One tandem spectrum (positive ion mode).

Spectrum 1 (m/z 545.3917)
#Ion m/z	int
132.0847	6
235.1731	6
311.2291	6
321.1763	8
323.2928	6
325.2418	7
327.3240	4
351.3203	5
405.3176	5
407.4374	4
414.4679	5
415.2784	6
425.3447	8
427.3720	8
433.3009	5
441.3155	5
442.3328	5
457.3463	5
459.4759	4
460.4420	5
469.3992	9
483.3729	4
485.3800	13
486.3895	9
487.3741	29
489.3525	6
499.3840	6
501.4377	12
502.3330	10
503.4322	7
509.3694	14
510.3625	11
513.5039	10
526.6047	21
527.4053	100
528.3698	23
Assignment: Tentative composition C32H53N2O5+. tR 1714 s.

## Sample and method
Organism or sample type: Homo sapiens
MS platform: LTQ Orbitrap Velos
This injection: extract: MPLEx chloroform/methanol, lipid phase; treatment: icMERS-CoV infection; material: primary human airway epithelial cells; method: lipidomics, positive mode, LC-MS/MS, LTQ Orbitrap Velos; time: 48 h
Title: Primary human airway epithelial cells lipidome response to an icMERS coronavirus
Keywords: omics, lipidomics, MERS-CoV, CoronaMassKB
